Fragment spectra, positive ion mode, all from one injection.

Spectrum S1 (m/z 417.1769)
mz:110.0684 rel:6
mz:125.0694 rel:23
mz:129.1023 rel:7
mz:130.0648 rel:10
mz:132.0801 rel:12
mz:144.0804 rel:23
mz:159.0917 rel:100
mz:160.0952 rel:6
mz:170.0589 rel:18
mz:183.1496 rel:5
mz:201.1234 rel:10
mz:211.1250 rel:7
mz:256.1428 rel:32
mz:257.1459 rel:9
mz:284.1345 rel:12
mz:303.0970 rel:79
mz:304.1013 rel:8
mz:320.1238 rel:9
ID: Likely O=C(O)CC(NC(=O)C(Cc1c[nH]c2ccccc12)NC(=O)C1CCCN1)C(=O)O or a close isomer (C20H24N4O6, [M+H]+). Observed at 2.0 min.
Chance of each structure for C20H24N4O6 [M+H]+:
- O=C(O)CC(NC(=O)C(Cc1c[nH]c2ccccc12)NC(=O)C1CCCN1)C(=O)O (0.74)
- other (0.26)
Annotated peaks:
- 320.1238 = C15H18N3O5+ (C5H7NO lost)
- 303.0970 = C15H15N2O5+
- 256.1428 = C15H18N3O+
- 201.1234 = C9H17N2O3+
- 183.1496 = C10H19N2O+
- 170.0589 = C11H8NO+
- 159.0917 = C10H11N2+
- 144.0804 = C10H10N+
- 132.0801 = C9H10N+
- 130.0648 = C9H8N+
- 129.1023 = C6H13N2O+
- 125.0694 = C6H9N2O+

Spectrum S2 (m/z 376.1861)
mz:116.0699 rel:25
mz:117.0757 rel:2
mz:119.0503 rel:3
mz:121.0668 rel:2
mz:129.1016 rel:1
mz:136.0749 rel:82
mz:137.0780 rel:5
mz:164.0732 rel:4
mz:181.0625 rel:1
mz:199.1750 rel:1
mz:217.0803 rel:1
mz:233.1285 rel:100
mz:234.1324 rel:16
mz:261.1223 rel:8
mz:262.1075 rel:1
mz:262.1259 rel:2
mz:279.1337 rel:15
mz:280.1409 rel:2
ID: [M+H]+ of C19H25N3O5; a weak lead is Pro-Tyr-Pro, O=C(NC(Cc1ccc(O)cc1)C(=O)N1CCCC1C(=O)O)C1CCCN1 or something close to it. Class: Polypeptides. Observed at 1.4 min.
Chance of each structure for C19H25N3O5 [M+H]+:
- Pro-Tyr-Pro, O=C(NC(Cc1ccc(O)cc1)C(=O)N1CCCC1C(=O)O)C1CCCN1 (0.64)
- Tyr-Pro-Pro, NC(Cc1ccc(O)cc1)C(=O)N1CCCC1C(=O)N1CCCC1C(=O)O (0.08)
- other (0.28)
Annotated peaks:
- 279.1337 = C14H19N2O4+ (C5H7NO lost)
- 261.1223 = C14H17N2O3+
- 233.1285 = C13H17N2O2+
- 136.0749 = C8H10NO+
- 116.0699 = C5H10NO2+

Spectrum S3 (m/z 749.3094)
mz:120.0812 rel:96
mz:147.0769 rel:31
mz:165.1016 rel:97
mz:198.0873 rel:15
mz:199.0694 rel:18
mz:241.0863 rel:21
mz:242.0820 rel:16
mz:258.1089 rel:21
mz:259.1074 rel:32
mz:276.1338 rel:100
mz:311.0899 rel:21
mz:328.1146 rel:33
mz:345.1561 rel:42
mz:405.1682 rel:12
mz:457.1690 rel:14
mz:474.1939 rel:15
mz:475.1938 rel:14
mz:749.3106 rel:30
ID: Tentative composition C32H45N8O13+. Observed at 1.8 min.
Chance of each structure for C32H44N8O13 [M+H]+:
- C=C(NC(=O)C(CCC(N)=O)NC(=O)C(N)Cc1ccccc1)C(=O)NC(CCC(=O)O)C(=O)NC(CCC(=O)O)C(=O)NC(CCC(N)=O)C(=O)O (in silico) (0.12)
- other (0.88)
Annotated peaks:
- 749.3106 = C32H45N8O13+ precursor
- 276.1338 = C14H18N3O3+
- 198.0873 = C8H12N3O3+
- 165.1016 = C9H13N2O+
- 147.0769 = C5H11N2O3+
- 120.0812 = C8H10N+

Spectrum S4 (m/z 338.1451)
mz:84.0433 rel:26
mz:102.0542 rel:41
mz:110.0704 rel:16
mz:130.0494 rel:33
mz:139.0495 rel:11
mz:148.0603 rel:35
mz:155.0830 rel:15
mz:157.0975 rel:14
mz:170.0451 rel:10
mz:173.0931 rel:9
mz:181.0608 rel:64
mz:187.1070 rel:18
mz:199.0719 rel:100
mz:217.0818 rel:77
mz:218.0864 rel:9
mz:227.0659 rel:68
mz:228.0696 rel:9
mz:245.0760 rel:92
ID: Low-mass fragments fit 130.0494 C5H8NO3+, 102.0542 C4H8NO2+. No formula scored well. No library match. Observed at 1.5 min.

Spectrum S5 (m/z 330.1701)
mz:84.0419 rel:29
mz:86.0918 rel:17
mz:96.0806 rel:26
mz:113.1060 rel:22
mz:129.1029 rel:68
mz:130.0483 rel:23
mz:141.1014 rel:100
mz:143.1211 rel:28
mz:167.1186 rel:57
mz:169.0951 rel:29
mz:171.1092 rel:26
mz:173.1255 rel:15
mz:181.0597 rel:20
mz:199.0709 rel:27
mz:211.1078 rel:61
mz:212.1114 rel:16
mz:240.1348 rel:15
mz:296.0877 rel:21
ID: Low-mass fragments fit 129.1029 C6H13N2O+, 113.1060 C6H13N2+, 96.0806 C6H10N+. No formula scored well. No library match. Observed at 1.9 min.

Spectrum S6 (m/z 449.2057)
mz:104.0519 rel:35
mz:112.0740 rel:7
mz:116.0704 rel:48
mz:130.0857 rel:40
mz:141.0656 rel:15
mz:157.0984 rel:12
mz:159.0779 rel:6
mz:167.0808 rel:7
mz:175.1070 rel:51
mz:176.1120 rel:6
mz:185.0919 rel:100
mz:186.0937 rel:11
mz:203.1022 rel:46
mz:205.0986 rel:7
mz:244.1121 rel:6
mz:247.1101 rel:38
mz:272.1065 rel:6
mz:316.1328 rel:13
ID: [M+H]+ of C18H32N4O7S; a weak lead is CSCCC(NC(=O)C(NC(=O)C(N)C(C)O)C(C)O)C(=O)N1CCCC1C(=O)O or something close to it. Class: Carboxylic acids and derivatives. Observed at 1.9 min.
Chance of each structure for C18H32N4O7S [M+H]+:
- CSCCC(NC(=O)C(NC(=O)C(N)C(C)O)C(C)O)C(=O)N1CCCC1C(=O)O (0.60)
- other (0.40)
Annotated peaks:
- 316.1328 = C13H22N3O4S+
- 247.1101 = C10H19N2O3S+
- 203.1022 = C8H15N2O4+
- 185.0919 = C8H13N2O3+
- 175.1070 = C7H15N2O3+
- 167.0808 = C8H11N2O2+
- 141.0656 = C6H9N2O2+
- 130.0857 = C6H12NO2+
- 116.0704 = C5H10NO2+
- 104.0519 = C4H10NS+

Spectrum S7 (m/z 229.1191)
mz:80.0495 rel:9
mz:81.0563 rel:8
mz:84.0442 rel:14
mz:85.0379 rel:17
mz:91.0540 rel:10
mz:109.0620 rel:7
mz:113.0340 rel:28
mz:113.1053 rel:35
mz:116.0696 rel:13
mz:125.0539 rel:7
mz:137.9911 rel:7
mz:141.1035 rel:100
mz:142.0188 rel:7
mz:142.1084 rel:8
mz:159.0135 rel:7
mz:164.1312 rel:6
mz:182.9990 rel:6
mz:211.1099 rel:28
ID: The ion is C10H17N2O4+. A better scan would help confirm this. Observed at 1.3 min.

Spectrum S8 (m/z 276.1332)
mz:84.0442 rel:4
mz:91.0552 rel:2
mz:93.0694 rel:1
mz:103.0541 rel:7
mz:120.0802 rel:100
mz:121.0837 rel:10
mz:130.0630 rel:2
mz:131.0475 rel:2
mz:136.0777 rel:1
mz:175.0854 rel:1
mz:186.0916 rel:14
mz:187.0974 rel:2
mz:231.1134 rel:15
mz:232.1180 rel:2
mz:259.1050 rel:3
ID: [M+H]+ of C14H17N3O3; a weak lead is Cyclo(S-Phe-S-Gln), NC(=O)CCC1NC(=O)C(Cc2ccccc2)NC1=O or something close to it. Class: Carboxylic acids and derivatives. Observed at 1.3 min.
Chance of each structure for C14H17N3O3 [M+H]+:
- Cyclo(S-Phe-S-Gln), NC(=O)CCC1NC(=O)C(Cc2ccccc2)NC1=O (0.66)
- other (0.34)
Annotated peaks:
- 231.1134 = C13H15N2O2+ (CH3NO lost)
- 186.0916 = C12H12NO+ (C2H6N2O2 lost)
- 120.0802 = C8H10N+
- 103.0541 = C8H7+
- 84.0442 = C4H6NO+

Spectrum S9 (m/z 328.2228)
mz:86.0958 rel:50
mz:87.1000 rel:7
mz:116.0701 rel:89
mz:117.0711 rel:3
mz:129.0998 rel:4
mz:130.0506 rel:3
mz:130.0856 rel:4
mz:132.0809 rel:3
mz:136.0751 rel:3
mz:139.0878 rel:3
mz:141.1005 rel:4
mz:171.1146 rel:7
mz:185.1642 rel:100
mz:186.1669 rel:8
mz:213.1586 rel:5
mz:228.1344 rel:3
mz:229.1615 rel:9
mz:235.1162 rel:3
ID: Ion C16H30N3O4+, likely [M+H]+ of C16H29N3O4; structure open. Class: Carboxylic acids and derivatives. Observed at 2.0 min.
Chance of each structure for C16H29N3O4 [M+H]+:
- Val-Leu-Pro, CC(C)CC(NC(=O)C(N)C(C)C)C(=O)N1CCCC1C(=O)O (0.25)
- Val-Ile-Pro, CCC(C)C(NC(=O)C(N)C(C)C)C(=O)N1CCCC1C(=O)O (0.10)
- other (0.65)
Annotated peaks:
- 213.1586 = C11H21N2O2+
- 185.1642 = C10H21N2O+
- 171.1146 = C13H15+
- 116.0701 = C5H10NO2+
- 86.0958 = C5H12N+

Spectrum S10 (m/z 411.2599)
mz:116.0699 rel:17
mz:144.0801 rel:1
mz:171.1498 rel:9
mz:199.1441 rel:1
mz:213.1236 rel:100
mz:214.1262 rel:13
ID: Likely CC(C)C(N)C(=O)NC(C(=O)N1CCCC1C(=O)N1CCCC1C(=O)O)C(C)C or a close isomer (C20H34N4O5, [M+H]+). Class: Polypeptides. Observed at 1.7 min.
Chance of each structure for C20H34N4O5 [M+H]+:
- CC(C)C(N)C(=O)NC(C(=O)N1CCCC1C(=O)N1CCCC1C(=O)O)C(C)C (0.78)
- other (0.22)
Annotated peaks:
- 213.1236 = C10H17N2O3+
- 171.1498 = C9H19N2O+
- 116.0699 = C5H10NO2+

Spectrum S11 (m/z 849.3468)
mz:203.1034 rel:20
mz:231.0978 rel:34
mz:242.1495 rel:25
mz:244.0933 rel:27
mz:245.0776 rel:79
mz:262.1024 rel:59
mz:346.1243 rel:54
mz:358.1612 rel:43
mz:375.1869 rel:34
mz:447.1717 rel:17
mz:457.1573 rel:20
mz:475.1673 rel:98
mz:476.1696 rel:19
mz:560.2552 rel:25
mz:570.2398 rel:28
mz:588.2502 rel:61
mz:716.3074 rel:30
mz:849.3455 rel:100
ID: Tentative composition C33H53N8O18+. Observed at 1.9 min.
Annotated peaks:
- 849.3455 = C33H53N8O18+ precursor
- 242.1495 = C11H20N3O3+

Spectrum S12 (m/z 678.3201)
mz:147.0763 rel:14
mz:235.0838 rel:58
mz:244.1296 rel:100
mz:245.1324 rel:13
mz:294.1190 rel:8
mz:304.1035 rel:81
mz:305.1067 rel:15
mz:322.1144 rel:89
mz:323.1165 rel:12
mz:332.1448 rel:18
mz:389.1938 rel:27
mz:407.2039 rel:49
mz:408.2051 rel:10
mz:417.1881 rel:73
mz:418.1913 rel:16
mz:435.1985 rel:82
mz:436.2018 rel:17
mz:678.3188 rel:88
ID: Tentative composition C29H44N9O10+. Observed at 1.8 min.
Annotated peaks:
- 678.3188 = C29H44N9O10+ precursor
- 147.0763 = C5H11N2O3+

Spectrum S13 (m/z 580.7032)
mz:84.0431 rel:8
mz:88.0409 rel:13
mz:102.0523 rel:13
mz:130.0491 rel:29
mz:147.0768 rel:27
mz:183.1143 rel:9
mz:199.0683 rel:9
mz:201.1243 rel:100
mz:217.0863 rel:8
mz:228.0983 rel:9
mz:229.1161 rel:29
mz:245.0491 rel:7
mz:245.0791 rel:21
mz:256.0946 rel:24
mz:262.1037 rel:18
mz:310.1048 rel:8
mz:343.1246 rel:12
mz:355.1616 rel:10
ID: Low-mass fragments fit 130.0491 C5H8NO3+. No formula scored well. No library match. Observed at 1.8 min.

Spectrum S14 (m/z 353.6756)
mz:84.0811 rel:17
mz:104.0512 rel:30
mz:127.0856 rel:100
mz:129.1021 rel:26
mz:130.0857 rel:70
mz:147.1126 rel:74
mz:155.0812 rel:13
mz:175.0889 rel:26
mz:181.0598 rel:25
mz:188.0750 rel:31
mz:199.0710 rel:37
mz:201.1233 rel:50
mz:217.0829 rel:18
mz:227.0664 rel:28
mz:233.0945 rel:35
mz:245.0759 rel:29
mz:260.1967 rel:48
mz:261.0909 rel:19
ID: Low-mass fragments fit 84.0811 C5H10N+. Often a marker: 84.0811 (lysine or pipecolate immonium); isomers are possible. No formula scored well. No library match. Observed at 1.4 min.

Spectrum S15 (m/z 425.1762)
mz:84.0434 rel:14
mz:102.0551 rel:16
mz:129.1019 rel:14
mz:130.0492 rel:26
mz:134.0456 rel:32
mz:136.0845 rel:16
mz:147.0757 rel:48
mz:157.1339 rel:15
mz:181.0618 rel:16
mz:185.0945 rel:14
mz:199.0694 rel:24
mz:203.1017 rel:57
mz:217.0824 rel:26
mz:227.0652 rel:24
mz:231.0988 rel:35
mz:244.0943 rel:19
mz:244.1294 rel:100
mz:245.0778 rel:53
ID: Low-mass fragments fit 157.1339 C8H17N2O+, 130.0492 C5H8NO3+, 102.0551 C4H8NO2+. No formula scored well. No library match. Observed at 1.3 min.

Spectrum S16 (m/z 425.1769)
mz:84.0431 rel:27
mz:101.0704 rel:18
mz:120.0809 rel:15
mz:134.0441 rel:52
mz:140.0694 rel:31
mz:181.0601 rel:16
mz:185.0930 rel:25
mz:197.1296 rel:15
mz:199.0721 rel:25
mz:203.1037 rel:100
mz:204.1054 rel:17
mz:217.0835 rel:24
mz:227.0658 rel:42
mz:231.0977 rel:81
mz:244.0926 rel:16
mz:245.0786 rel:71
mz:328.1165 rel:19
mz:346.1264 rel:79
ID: Losses from the precursor: C12H20O10 to 101.0704. Low-mass fragments fit 120.0809 C8H10N+, 101.0704 C4H9N2O+. No formula scored well. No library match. Observed at 1.9 min.

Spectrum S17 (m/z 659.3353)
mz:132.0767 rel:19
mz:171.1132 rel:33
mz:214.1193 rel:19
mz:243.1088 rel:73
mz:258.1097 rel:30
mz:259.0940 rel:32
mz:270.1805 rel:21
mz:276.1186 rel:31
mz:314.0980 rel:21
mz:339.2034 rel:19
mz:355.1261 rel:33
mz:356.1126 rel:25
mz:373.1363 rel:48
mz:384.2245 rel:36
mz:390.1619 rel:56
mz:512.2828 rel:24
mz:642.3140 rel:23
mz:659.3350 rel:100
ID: Ion C27H47N8O11+, likely [M+H]+ of C27H46N8O11; structure open. Observed at 1.9 min.
Chance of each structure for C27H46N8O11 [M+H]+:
- CCC(C)C(N)C(=O)NCC(=O)NC(C(=O)NC(CC(N)=O)C(=O)NC(CCC(N)=O)C(=O)NC(CCC(=O)O)C(=O)O)C(C)C (in silico) (0.16)
- other (0.84)
Annotated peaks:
- 659.3350 = C27H47N8O11+ precursor
- 373.1363 = C14H21N4O8+
- 270.1805 = C13H24N3O3+
- 171.1132 = C8H15N2O2+
- 132.0767 = C4H10N3O2+

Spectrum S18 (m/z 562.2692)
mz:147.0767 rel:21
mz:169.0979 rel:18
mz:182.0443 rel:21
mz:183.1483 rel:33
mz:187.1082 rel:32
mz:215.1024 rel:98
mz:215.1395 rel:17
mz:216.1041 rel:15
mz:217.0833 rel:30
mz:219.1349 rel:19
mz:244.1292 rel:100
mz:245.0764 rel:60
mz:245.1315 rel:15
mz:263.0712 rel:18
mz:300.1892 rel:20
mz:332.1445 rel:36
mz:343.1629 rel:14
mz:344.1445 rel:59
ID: Tentative composition C23H40N5O11+. A better scan would help confirm this. Observed at 1.4 min.
Annotated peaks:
- 344.1445 = C14H22N3O7+
- 332.1445 = C13H22N3O7+
- 300.1892 = C14H26N3O4+
- 245.0764 = C9H13N2O6+
- 215.1395 = C10H19N2O3+
- 215.1024 = C9H15N2O4+
- 187.1082 = C8H15N2O3+
- 183.1483 = C10H19N2O+
- 147.0767 = C5H11N2O3+

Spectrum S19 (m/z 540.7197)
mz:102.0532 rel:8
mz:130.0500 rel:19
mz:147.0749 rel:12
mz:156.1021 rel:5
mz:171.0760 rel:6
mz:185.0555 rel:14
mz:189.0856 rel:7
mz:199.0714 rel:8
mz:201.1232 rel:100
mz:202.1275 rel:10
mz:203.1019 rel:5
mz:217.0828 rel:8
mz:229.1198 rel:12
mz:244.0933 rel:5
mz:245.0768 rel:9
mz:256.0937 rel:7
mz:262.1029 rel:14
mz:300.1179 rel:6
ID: Low-mass fragments fit 156.1021 C8H14NO2+, 147.0749 C5H11N2O3+, 102.0532 C4H8NO2+. No formula scored well. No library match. Observed at 1.5 min.

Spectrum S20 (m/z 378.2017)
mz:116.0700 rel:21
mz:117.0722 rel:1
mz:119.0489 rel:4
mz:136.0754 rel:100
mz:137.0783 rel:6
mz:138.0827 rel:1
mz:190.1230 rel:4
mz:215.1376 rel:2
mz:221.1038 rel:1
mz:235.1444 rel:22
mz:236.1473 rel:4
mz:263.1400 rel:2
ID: Likely Tyr-Val-Pro, CC(C)C(NC(=O)C(N)Cc1ccc(O)cc1)C(=O)N1CCCC1C(=O)O or a close isomer (C19H27N3O5, [M+H]+). Observed at 1.8 min.
Chance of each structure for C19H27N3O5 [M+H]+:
- Tyr-Val-Pro, CC(C)C(NC(=O)C(N)Cc1ccc(O)cc1)C(=O)N1CCCC1C(=O)O (0.79)
- other (0.21)
Annotated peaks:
- 235.1444 = C13H19N2O2+
- 136.0754 = C8H10NO+
- 119.0489 = C8H7O+
- 116.0700 = C5H10NO2+

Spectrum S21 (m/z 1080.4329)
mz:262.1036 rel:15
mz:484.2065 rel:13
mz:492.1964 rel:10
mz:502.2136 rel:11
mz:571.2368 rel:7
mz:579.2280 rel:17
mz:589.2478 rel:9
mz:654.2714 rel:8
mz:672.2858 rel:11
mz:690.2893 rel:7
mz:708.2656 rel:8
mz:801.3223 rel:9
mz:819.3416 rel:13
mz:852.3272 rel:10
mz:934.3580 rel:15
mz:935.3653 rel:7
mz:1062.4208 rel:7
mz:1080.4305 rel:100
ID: Losses from the precursor: H2O to 1062.4208. No formula scored well. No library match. Observed at 1.5 min.

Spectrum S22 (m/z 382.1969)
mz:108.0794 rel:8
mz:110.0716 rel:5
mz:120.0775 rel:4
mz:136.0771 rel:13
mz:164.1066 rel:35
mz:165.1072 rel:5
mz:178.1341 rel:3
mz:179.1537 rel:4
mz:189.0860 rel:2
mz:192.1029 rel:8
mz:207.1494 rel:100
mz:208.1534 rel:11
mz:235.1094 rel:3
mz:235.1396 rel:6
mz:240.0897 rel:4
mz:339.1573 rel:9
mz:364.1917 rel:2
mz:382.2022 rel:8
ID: Tentative composition C18H28N3O6+. Observed at 1.6 min.
Annotated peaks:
- 207.1494 = C12H19N2O+
- 179.1537 = C11H19N2+
- 164.1066 = C10H14NO+
- 110.0716 = C5H8N3+
- 108.0794 = C7H10N+

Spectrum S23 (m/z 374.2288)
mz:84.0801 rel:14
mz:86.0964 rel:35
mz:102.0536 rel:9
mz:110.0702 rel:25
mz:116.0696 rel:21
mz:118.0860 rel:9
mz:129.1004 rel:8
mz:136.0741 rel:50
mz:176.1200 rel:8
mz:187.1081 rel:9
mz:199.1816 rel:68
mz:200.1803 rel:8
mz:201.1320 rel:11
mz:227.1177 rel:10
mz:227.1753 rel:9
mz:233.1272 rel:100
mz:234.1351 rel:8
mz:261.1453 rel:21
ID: Tentative composition C17H32N3O6+. A better scan would help confirm this. Observed at 1.6 min.

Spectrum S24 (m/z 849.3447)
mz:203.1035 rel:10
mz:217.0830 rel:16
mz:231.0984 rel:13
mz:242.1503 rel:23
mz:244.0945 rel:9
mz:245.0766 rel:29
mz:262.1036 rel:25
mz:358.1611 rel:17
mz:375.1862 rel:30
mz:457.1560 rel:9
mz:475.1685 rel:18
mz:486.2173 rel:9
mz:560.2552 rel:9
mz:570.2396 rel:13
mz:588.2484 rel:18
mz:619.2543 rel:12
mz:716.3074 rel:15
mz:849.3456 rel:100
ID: Tentative composition C33H53N8O18+. Observed at 1.3 min.
Annotated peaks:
- 849.3456 = C33H53N8O18+ precursor
- 203.1035 = C9H11N6+

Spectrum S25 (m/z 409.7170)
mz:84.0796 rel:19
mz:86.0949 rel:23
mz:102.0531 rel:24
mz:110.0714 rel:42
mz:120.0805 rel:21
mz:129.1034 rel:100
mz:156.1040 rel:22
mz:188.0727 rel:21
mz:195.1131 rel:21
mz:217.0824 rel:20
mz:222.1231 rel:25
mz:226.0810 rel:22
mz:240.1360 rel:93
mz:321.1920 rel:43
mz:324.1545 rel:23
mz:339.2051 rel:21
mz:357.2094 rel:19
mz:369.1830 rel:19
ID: Low-mass fragments fit 120.0805 C8H10N+, 102.0531 C4H8NO2+, 86.0949 C5H12N+, 84.0796 C5H10N+. Often a marker: 120.0805 (phenylalanine immonium), 86.0949 (leucine or isoleucine immonium), 84.0796 (lysine or pipecolate immonium); isomers are possible. No formula scored well. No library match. Observed at 1.3 min.

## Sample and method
Species: Staphylococcus aureus
MS platform: impact
Sample metadata: method: positive polarity, MS2; strain: LAC; medium: CA-MHB; time: 3.0 h
Title: U01 Untargeted tandem-MS-based metabolomics of multiple Staphylococcus aureus strains
